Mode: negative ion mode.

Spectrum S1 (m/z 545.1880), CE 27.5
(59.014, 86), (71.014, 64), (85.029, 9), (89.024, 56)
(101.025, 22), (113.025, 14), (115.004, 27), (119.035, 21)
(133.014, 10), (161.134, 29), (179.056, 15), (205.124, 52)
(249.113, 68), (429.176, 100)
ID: Ion C24H33O14-, likely [M-H]- of C24H34O14; structure open.

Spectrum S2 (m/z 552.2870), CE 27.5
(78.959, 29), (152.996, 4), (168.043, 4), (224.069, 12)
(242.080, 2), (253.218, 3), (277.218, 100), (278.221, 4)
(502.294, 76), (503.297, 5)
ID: Tentatively the lipid LPC 18:3 (C26H48NO7P, [M+Cl]-).

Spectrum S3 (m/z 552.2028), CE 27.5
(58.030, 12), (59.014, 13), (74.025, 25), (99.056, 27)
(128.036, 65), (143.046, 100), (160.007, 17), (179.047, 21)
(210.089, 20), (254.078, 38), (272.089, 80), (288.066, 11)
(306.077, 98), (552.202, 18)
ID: Fragments: 306.077 C10H16N3O6S-, 272.089 C10H14N3O6-, 143.046 C5H7N2O3-, 128.036 C5H6NO3-. Best ion formula, uncertain: C25H34N3O9S-.

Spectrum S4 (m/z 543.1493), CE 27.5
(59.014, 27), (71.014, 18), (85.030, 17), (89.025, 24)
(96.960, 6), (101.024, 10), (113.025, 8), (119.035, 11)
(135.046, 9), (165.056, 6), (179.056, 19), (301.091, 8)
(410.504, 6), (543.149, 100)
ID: Best ion formula, uncertain: C21H32ClO14-.

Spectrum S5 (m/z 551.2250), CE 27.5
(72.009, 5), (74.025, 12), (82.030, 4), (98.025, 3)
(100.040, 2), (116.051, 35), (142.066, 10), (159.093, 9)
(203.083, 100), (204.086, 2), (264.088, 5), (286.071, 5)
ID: Assigned ions: 264.088 C13H14NO5-, 203.083 C11H11N2O2-, 159.093 C10H11N2-, 142.066 C10H8N-, 116.051 C8H6N-, 74.025 C2H4NO2-. Best ion formula, uncertain: C26H35N2O11-. Likely class: Carboxylic acids and derivatives.

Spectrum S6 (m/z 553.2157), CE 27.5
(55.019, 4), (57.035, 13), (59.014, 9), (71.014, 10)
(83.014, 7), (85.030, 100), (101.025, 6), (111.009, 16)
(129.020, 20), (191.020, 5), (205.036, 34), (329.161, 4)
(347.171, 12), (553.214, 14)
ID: By mass alone: 129.020 C5H5O4-, 111.009 C5H3O3-, 85.030 C4H5O2-. Formula candidates: C23H37O15- (score 0.42, explains 94%). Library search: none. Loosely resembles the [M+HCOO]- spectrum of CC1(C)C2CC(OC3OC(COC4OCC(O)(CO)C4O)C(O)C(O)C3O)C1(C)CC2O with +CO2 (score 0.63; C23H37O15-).

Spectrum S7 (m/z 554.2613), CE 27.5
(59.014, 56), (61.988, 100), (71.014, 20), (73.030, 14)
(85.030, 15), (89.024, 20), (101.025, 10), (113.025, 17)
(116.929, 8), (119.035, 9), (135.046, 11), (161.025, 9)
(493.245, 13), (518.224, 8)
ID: Assigned ions: 89.024 C3H5O3-, 59.014 C2H3O2-. Best ion formula, uncertain: C27H40NO11-.

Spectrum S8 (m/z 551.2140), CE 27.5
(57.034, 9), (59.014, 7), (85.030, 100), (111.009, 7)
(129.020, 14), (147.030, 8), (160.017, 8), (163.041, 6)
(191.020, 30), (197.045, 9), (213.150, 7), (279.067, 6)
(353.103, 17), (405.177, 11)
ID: Assigned ions: 191.020 C6H7O7-, 85.030 C4H5O2-. Best ion formula, uncertain: C27H35O12-.

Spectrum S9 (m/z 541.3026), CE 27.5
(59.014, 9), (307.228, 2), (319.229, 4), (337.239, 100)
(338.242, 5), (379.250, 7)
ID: Fragments: 337.239 C20H33O4-, 59.014 C2H3O2-. Ion C28H45O10-, likely [M-H]- of C28H46O10; structure open.

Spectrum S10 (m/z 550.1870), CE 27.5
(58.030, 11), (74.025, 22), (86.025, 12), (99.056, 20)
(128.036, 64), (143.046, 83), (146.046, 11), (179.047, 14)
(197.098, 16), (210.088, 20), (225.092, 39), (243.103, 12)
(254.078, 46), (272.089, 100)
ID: By mass alone: 143.046 C5H7N2O3-, 128.036 C5H6NO3-, 74.025 C2H4NO2-. Formula candidates: C25H32N3O9S- (score 0.44, explains 100%). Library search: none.

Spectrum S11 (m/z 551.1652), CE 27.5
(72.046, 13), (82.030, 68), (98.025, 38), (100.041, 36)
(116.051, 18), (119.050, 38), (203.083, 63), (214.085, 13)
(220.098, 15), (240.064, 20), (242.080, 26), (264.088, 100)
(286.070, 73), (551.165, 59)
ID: By mass alone: 100.041 C4H6NO2-, 98.025 C4H4NO2-, 82.030 C4H4NO-. No confident formula. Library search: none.

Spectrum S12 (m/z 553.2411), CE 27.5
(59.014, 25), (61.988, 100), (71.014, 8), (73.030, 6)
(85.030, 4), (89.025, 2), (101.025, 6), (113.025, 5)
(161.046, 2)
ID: Formula candidates: C27H41N2O6S2- (score 0.67, explains 97%); C26H37N2O11- (score 0.27, explains 90%). If C27H41N2O6S2-: peaks explained: 71.014 C3H3O2-, 59.014 C2H3O2-. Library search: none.

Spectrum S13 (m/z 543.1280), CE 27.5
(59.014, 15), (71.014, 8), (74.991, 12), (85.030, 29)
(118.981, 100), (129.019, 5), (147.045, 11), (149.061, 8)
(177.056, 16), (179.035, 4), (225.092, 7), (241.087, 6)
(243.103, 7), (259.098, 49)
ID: Best ion formula, uncertain: C24H28ClO12-.

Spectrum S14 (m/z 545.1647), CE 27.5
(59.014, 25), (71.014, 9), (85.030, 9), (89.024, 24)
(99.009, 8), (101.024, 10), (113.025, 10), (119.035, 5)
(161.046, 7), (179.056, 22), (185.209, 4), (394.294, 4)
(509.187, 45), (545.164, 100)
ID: Neutral losses: HCl to 509.187. By mass alone: 101.024 C4H5O3-, 89.024 C3H5O3-, 59.014 C2H3O2-. Formula candidates: C21H34ClO14- (score 0.11, explains 87%). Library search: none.

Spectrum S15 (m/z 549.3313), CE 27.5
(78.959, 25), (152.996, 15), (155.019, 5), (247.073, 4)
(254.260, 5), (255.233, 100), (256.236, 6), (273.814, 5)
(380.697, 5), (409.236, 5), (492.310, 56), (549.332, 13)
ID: Formula candidates: C26H50N2O8P- (score 0.79, explains 73%). The first would be C26H51N2O8P as [M-H]-. If C26H50N2O8P-: main product ions: 492.310 C24H47NO7P-, 409.236 C19H38O7P-, 255.233 C16H31O2-, 247.073 C12H11N2O4-, 152.996 C3H6O5P-, 78.959 O3P-. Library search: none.

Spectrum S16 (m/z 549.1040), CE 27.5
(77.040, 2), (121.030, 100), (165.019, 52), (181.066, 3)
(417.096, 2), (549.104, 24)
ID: Fragments: 165.019 C8H5O4-, 121.030 C7H5O2-. [M-H]- of C28H22O12; a weak lead is O=C(O)c1ccc(C(=O)OCCOC(=O)c2ccc(C(=O)OCCOC(=O)c3ccc(C(=O)O)cc3)cc2)cc1 or something close to it.
Ranked candidates for C28H22O12 [M-H]-: O=C(O)c1ccc(C(=O)OCCOC(=O)c2ccc(C(=O)OCCOC(=O)c3ccc(C(=O)O)cc3)cc2)cc1: 0.38; not listed: 0.62

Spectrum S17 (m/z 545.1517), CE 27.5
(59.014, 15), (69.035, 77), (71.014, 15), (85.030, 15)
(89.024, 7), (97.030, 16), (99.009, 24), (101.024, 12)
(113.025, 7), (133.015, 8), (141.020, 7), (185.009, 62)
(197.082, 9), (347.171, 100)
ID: Fragment formulas: 185.009 C7H5O6-, 99.009 C4H3O3-, 97.030 C5H5O2-, 69.035 C4H5O-. Ion C23H29O15-, likely [M-H]- of C23H30O15; structure open.

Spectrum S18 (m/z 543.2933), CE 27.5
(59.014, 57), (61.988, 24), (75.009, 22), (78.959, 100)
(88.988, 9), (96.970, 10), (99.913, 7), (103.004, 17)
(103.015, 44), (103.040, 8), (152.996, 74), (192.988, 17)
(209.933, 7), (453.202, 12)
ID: By mass alone: 103.004 C3H3O4-, 75.009 C2H3O3-, 59.014 C2H3O2-. No confident formula. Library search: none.

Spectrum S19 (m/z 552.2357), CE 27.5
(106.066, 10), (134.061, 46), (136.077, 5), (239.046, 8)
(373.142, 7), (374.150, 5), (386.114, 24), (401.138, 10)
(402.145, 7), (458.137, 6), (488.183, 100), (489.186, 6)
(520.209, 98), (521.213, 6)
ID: Neutral losses: CH4O to 520.209. Fragment formulas: 520.209 C28H30N3O7-, 488.183 C27H26N3O6-. Best ion formula, uncertain: C29H34N3O8-.

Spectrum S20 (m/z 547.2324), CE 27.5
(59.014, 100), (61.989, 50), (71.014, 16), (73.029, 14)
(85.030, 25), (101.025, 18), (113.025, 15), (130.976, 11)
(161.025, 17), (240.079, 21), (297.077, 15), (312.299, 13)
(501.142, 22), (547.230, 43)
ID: By mass alone: 101.025 C4H5O3-, 85.030 C4H5O2-, 59.014 C2H3O2-. No confident formula. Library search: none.

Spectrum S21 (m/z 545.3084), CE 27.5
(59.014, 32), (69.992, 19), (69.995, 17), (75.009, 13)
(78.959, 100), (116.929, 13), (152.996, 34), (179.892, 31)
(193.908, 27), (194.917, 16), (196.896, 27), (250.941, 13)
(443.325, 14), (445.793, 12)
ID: By mass alone: 75.009 C2H3O3-, 59.014 C2H3O2-. No confident formula. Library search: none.

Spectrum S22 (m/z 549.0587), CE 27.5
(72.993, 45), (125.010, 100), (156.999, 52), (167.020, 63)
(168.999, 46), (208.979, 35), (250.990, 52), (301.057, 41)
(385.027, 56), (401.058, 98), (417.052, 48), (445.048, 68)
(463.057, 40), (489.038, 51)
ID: Neutral losses: C2H4O2 to 489.038. Formula candidates: C16H21O21- (score 0.86, explains 100%). If C16H21O21-: assigned ions: 445.048 C13H17O17-, 401.058 C12H17O15-, 385.027 C11H13O15-, 250.990 C3H7O13-, 167.020 C4H7O7-, 125.010 C2H5O6-. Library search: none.

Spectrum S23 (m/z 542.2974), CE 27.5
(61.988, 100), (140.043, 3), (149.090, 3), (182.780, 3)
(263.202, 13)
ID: Formula candidates: C27H44NO10- (score 0.77, explains 72%). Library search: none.

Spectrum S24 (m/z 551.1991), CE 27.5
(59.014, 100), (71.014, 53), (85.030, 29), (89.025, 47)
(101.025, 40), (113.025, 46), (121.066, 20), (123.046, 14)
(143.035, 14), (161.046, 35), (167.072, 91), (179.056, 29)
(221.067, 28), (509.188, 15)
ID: Assigned ions: 167.072 C9H11O3-, 71.014 C3H3O2-, 59.014 C2H3O2-. Best ion formula, uncertain: C23H35O15-.

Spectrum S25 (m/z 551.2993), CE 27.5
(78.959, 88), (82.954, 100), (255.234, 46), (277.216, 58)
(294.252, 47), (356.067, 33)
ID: Fragments: 255.234 C16H31O2-, 78.959 O3P-. Best ion formula, uncertain: C26H48O10P-.

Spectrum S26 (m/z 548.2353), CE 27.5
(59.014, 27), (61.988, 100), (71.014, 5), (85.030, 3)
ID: Best ion formula, uncertain: C24H38NO13-.

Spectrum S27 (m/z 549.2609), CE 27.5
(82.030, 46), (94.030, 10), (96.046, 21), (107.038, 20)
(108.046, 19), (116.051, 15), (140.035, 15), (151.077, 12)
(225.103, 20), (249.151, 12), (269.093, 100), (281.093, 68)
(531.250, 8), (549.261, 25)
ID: Best ion formula, uncertain: C31H37N2O7-.

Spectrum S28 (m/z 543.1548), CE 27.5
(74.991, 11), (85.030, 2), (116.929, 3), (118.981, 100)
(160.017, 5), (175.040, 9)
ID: Formula candidates: C24H31O12S- (score 0.86, explains 90%). The first would be C24H32O12S as [M-H]-. If C24H31O12S-: fragments: 118.981 C3H3O3S-, 74.991 C2H3OS-. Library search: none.

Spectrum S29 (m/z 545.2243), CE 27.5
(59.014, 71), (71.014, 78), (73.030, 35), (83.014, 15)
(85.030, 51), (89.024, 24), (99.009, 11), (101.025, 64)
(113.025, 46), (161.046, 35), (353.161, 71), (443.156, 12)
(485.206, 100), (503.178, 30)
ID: Neutral losses: C3H6 to 503.178. Fragment formulas: 353.161 C18H25O7-, 71.014 C3H3O2-, 59.014 C2H3O2-. Best ion formula, uncertain: C25H37O13-.

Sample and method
Species named by the depositors: Leonurus japonicus
Mass spectrometer: Q Exactive
Study: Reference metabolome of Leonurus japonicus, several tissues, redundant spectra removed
